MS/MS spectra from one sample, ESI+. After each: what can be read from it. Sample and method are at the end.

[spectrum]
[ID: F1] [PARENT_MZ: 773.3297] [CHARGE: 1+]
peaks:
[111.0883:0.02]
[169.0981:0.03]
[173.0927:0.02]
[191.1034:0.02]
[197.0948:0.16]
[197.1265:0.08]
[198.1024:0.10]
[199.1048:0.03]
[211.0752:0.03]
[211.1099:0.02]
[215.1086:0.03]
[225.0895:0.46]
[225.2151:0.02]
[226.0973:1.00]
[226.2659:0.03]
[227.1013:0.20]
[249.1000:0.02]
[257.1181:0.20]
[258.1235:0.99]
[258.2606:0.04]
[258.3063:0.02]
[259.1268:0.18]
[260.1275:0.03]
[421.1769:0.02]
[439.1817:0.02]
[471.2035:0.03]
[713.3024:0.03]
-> Ion formula probably C47H49O10+. Another ion of the same compound would help confirm this. Retention 38.9 min.
Fragment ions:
- 197.0948 = C14H13O+
- 198.1024 = C14H14O+•
- 226.0973 = C15H14O2+•
- 258.1235 = C16H18O3+•

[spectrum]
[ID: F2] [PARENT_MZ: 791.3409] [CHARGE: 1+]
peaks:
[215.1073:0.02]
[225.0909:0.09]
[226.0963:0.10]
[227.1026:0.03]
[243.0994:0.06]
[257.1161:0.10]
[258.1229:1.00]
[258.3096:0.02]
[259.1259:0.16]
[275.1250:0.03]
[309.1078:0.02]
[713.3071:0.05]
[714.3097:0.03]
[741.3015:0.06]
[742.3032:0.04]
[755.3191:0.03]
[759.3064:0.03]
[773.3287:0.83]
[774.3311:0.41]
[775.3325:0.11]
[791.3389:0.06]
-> Ion formula probably C47H51O11+. This scan alone may not settle the call. Retention 38.9 min.
Fragment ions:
- 226.0963 = C15H14O2+•
- 243.0994 = C15H15O3+
- 257.1161 = C16H17O3+
- 258.1229 = C16H18O3+•
- 713.3071 = C45H45O8+ (loss of C2H6O3)
- 741.3015 = C46H45O9+ (loss of CH6O2)
- 773.3287 = C47H49O10+ (loss of H2O)
- 791.3389 = precursor

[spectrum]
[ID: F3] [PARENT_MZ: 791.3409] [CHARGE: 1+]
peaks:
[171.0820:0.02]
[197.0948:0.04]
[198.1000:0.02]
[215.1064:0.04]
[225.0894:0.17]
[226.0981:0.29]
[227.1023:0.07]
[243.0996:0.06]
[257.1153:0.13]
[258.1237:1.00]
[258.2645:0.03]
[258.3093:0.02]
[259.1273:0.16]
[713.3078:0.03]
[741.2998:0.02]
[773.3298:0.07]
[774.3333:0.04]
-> Ion formula probably C47H51O11+. Retention 39.0 min.
Fragment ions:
- 226.0981 = C15H14O2+•
- 243.0996 = C15H15O3+
- 257.1153 = C16H17O3+
- 258.1237 = C16H18O3+•
- 773.3298 = C47H49O10+ (loss of H2O)
Structure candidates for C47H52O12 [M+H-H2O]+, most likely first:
- COC(=O)C(C)=C1C(=O)C(O)C2C3=C(CCC(C(=O)OC)(C4=CC5=C(CC(C)(C(=O)OC)C6=CC7=C(C)C8CC8C7(C)C(O)C6=O)C6CC6C5(C)C(O)C4=O)C13)C1CC12 (13%)
- something else (87%)

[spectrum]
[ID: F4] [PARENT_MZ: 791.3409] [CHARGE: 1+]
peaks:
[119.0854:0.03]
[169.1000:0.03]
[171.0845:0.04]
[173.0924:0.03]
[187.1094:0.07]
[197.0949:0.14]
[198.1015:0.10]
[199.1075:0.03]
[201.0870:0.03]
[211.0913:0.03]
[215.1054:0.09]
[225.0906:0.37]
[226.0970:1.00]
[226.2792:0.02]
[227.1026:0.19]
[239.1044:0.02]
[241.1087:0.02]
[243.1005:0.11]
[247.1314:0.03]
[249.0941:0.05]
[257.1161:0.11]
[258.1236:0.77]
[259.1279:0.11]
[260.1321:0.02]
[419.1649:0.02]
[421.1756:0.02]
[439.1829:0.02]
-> Ion formula probably C47H51O11+. Retention 39.0 min.
Fragment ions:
- 187.1094 = C13H15O+
- 197.0949 = C14H13O+
- 215.1054 = C14H15O2+
- 226.0970 = C15H14O2+•
- 243.1005 = C15H15O3+
- 249.0941 = C10H17O7+
- 257.1161 = C16H17O3+
- 258.1236 = C16H18O3+•
Structure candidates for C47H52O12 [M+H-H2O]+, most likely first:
- COC(=O)C(C)=C1C(=O)C(O)C2C3=C(CCC(C(=O)OC)(C4=CC5=C(CC(C)(C(=O)OC)C6=CC7=C(C)C8CC8C7(C)C(O)C6=O)C6CC6C5(C)C(O)C4=O)C13)C1CC12 (13%)
- something else (87%)

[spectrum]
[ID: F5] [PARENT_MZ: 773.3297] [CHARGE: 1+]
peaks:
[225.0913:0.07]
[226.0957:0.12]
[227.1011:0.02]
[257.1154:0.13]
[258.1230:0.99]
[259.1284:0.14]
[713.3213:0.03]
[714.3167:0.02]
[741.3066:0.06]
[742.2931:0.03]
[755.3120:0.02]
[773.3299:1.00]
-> Ion formula probably C47H49O10+. Another ion of the same compound would help confirm this. Retention 39.0 min.
Fragment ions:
- 257.1154 = C16H17O3+
- 258.1230 = C16H18O3+•
- 741.3066 = C46H45O9+ (loss of CH4O)
- 773.3299 = precursor

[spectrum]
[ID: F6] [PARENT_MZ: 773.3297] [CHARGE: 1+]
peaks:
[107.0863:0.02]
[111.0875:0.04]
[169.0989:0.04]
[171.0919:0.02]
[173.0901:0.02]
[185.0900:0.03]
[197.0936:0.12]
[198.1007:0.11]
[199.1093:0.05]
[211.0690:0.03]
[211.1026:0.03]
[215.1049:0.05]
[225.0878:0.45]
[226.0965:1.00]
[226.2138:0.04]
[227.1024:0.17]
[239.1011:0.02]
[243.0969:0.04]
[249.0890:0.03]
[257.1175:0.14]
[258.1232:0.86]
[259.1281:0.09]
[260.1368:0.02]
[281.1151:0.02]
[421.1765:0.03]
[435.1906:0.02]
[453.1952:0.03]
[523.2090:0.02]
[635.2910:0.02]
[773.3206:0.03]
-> Ion formula probably C47H49O10+. Another ion of the same compound would help confirm this. Retention 39.0 min.
Fragment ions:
- 197.0936 = C14H13O+
- 199.1093 = C14H15O+
- 215.1049 = C14H15O2+
- 226.0965 = C15H14O2+•
- 257.1175 = C16H17O3+
- 258.1232 = C16H18O3+•
- 773.3206 = precursor

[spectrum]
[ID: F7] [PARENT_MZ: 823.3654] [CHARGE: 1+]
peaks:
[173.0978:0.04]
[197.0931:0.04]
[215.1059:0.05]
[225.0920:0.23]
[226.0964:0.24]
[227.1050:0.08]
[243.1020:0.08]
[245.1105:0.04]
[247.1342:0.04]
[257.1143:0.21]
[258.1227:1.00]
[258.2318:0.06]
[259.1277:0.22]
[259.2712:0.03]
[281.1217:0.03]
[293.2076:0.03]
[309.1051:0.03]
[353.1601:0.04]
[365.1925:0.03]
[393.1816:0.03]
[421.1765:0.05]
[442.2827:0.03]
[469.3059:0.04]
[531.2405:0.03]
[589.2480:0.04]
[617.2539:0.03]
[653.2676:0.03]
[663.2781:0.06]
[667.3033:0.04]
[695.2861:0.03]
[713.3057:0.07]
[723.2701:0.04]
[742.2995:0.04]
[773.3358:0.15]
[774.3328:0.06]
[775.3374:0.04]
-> Ion C48H55O12+, likely [M+H]+ of C48H54O12; structure open. Another ion of the same compound would help confirm this. Retention 39.0 min.
Fragment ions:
- 215.1059 = C14H15O2+
- 226.0964 = C15H14O2+•
- 227.1050 = C15H15O2+
- 243.1020 = C15H15O3+
- 257.1143 = C16H17O3+
- 258.1227 = C16H18O3+•
- 421.1765 = C29H25O3+
- 663.2781 = C37H43O11+ (loss of C11H12O)
- 667.3033 = C37H47O11+ (loss of C11H8O)
- 713.3057 = C45H45O8+ (loss of C3H10O4)

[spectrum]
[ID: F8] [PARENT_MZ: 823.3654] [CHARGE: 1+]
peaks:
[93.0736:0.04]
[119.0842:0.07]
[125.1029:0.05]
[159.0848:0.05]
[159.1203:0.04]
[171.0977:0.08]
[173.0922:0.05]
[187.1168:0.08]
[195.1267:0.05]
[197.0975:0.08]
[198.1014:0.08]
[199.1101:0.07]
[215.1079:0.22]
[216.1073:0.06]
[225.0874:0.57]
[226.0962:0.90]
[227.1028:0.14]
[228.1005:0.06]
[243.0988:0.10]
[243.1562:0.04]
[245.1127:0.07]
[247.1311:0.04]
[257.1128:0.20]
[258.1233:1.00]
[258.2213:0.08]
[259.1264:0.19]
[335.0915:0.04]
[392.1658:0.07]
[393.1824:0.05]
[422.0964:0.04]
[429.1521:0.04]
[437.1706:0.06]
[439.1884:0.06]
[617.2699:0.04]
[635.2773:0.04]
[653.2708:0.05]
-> Ion C48H55O12+, likely [M+H]+ of C48H54O12; structure open. Another ion of the same compound would help confirm this. Retention 39.0 min.
Fragment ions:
- 119.0842 = C9H11+
- 199.1101 = C14H15O+
- 226.0962 = C15H14O2+•
- 243.0988 = C15H15O3+
- 243.1562 = C13H23O4+
- 258.1233 = C16H18O3+•
- 393.1824 = C28H25O2+
- 437.1706 = C29H25O4+
- 439.1884 = C29H27O4+
- 635.2773 = C36H43O10+ (loss of C12H12O2)
- 653.2708 = C39H41O9+ (loss of C9H14O3)

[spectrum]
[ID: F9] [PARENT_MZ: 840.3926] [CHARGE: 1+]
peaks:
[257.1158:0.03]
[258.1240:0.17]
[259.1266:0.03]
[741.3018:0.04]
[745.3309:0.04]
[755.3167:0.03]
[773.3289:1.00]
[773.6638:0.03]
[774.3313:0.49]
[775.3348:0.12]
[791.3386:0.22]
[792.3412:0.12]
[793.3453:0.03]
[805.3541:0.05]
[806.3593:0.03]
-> Ion C48H58NO12+, likely [M+NH4]+ of C48H54O12; structure open. Another ion of the same compound would help confirm this. Retention 39.0 min.
Fragment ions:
- 258.1240 = C16H18O3+•
- 745.3309 = C46H49O9+ (loss of C2H9NO3)
- 773.3289 = C47H49O10+ (loss of CH9NO2)
- 791.3386 = C47H51O11+ (loss of CH7NO)
- 792.3412 = C47H52O11+•
- 805.3541 = C48H53O11+ (loss of H2O + NH3)

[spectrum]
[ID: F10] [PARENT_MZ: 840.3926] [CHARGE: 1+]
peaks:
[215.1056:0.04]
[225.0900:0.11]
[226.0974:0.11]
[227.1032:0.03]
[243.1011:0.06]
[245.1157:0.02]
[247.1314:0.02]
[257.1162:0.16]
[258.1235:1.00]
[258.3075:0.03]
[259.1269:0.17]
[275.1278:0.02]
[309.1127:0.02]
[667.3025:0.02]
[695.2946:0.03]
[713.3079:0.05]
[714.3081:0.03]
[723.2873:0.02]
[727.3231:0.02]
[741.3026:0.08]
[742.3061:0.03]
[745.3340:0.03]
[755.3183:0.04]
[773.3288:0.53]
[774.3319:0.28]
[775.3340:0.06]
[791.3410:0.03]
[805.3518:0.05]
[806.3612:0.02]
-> Ion C48H58NO12+, likely [M+NH4]+ of C48H54O12; structure open. Another ion of the same compound would help confirm this. Retention 39.0 min.
Fragment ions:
- 226.0974 = C15H14O2+•
- 243.1011 = C15H15O3+
- 257.1162 = C16H17O3+
- 258.1235 = C16H18O3+•
- 713.3079 = C45H45O8+ (loss of C3H13NO4)
- 741.3026 = C46H45O9+ (loss of C2H13NO3)
- 773.3288 = C47H49O10+ (loss of CH9NO2)
- 774.3319 = C47H50O10+•
- 805.3518 = C48H53O11+ (loss of H2O + NH3)

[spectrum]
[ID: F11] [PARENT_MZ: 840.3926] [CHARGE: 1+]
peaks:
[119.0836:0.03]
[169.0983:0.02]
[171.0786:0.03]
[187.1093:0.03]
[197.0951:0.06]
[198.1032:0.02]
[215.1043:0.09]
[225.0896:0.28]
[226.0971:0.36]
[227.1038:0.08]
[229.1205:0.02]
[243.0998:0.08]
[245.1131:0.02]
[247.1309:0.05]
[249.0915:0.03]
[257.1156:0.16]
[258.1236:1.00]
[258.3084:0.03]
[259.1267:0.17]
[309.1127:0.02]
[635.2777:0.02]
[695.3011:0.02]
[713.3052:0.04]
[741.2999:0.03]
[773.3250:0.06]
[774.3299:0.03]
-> Ion C48H58NO12+, likely [M+NH4]+ of C48H54O12; structure open. Another ion of the same compound would help confirm this. Retention 39.0 min.
Fragment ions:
- 197.0951 = C14H13O+
- 215.1043 = C14H15O2+
- 226.0971 = C15H14O2+•
- 227.1038 = C15H15O2+
- 243.0998 = C15H15O3+
- 247.1309 = C15H19O3+
- 257.1156 = C16H17O3+
- 258.1236 = C16H18O3+•
- 773.3250 = C47H49O10+ (loss of CH9NO2)

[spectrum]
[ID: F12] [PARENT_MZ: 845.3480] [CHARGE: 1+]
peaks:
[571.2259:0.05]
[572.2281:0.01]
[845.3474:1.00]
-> Tentatively COC(=O)C(C)=C1C(=O)C(O)C2(C)C3=C(CCC(C(=O)OC)(C4=CC5=C(CC(C(=O)OC)C6=C(C)C7=C(C)C8CC8C7(C)C(O)C6=O)C6CC6C5(C)C(O)C4=O)C13)C1CC12 or a related isomer (C48H54O12, [M+Na]+). Retention 39.1 min.
Structure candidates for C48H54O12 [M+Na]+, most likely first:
- COC(=O)C(C)=C1C(=O)C(O)C2(C)C3=C(CCC(C(=O)OC)(C4=CC5=C(CC(C)(C(=O)OC)C6=CC7=C(C)C8CC8C7(C)C(O)C6=O)C6CC6C5(C)C(O)C4=O)C13)C1CC12 (30%)
- COC(=O)C(C)=C1C(=O)C(O)C2(C)C3=C(CCC(C(=O)OC)(C4=CC5=C(CC(C(=O)OC)C6=C(C)C7=C(C)C8CC8C7(C)C(O)C6=O)C6CC6C5(C)C(O)C4=O)C13)C1CC12 (29%)
- something else (41%)

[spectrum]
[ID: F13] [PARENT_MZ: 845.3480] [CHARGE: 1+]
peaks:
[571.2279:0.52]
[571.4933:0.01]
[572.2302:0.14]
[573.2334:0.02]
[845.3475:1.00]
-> Tentatively COC(=O)C(C)=C1C(=O)C(O)C2(C)C3=C(CCC(C(=O)OC)(C4=CC5=C(CC(C(=O)OC)C6=C(C)C7=C(C)C8CC8C7(C)C(O)C6=O)C6CC6C5(C)C(O)C4=O)C13)C1CC12 or a related isomer (C48H54O12, [M+Na]+). Retention 39.1 min.
Structure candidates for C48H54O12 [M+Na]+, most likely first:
- COC(=O)C(C)=C1C(=O)C(O)C2(C)C3=C(CCC(C(=O)OC)(C4=CC5=C(CC(C)(C(=O)OC)C6=CC7=C(C)C8CC8C7(C)C(O)C6=O)C6CC6C5(C)C(O)C4=O)C13)C1CC12 (30%)
- COC(=O)C(C)=C1C(=O)C(O)C2(C)C3=C(CCC(C(=O)OC)(C4=CC5=C(CC(C(=O)OC)C6=C(C)C7=C(C)C8CC8C7(C)C(O)C6=O)C6CC6C5(C)C(O)C4=O)C13)C1CC12 (29%)
- something else (41%)

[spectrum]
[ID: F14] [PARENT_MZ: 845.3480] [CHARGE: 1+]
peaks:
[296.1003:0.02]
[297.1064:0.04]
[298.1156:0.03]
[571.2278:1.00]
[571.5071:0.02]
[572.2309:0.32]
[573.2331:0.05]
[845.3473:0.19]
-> Tentatively COC(=O)C(C)=C1C(=O)C(O)C2(C)C3=C(CCC(C(=O)OC)(C4=CC5=C(CC(C(=O)OC)C6=C(C)C7=C(C)C8CC8C7(C)C(O)C6=O)C6CC6C5(C)C(O)C4=O)C13)C1CC12 or a related isomer (C48H54O12, [M+Na]+). Retention 39.1 min.
Structure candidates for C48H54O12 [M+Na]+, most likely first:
- COC(=O)C(C)=C1C(=O)C(O)C2(C)C3=C(CCC(C(=O)OC)(C4=CC5=C(CC(C)(C(=O)OC)C6=CC7=C(C)C8CC8C7(C)C(O)C6=O)C6CC6C5(C)C(O)C4=O)C13)C1CC12 (30%)
- COC(=O)C(C)=C1C(=O)C(O)C2(C)C3=C(CCC(C(=O)OC)(C4=CC5=C(CC(C(=O)OC)C6=C(C)C7=C(C)C8CC8C7(C)C(O)C6=O)C6CC6C5(C)C(O)C4=O)C13)C1CC12 (29%)
- something else (41%)

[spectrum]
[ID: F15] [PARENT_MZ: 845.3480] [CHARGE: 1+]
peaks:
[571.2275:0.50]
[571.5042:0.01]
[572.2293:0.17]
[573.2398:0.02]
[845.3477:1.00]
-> Tentatively COC(=O)C(C)=C1C(=O)C(O)C2(C)C3=C(CCC(C(=O)OC)(C4=CC5=C(CC(C(=O)OC)C6=C(C)C7=C(C)C8CC8C7(C)C(O)C6=O)C6CC6C5(C)C(O)C4=O)C13)C1CC12 or a related isomer (C48H54O12, [M+Na]+). Retention 39.1 min.
Structure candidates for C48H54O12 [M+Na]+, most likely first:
- COC(=O)C(C)=C1C(=O)C(O)C2(C)C3=C(CCC(C(=O)OC)(C4=CC5=C(CC(C)(C(=O)OC)C6=CC7=C(C)C8CC8C7(C)C(O)C6=O)C6CC6C5(C)C(O)C4=O)C13)C1CC12 (30%)
- COC(=O)C(C)=C1C(=O)C(O)C2(C)C3=C(CCC(C(=O)OC)(C4=CC5=C(CC(C(=O)OC)C6=C(C)C7=C(C)C8CC8C7(C)C(O)C6=O)C6CC6C5(C)C(O)C4=O)C13)C1CC12 (29%)
- something else (41%)

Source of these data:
Species: Sarcandra hainanensis
Instrument: 6520B Q-TOF LC/MS
Study design: UPLC-MS/MS profiling of a Sarcandra hainanensis plant extract to discover lindenane sesquiterpenoids. Runs differ only by the precursor m/z range acquired; there is no comparison between experimental groups.
Preparation in this study: Plant extract analysed by UPLC-MS/MS on an Agilent 6520B Q-TOF in positive mode, with separate acquisitions for precursor ranges 200-400, 400-600 and 600-1000.
Material: plant extract
Dataset: UPLC-MS/MS data of Sarcandra hainanensis extract
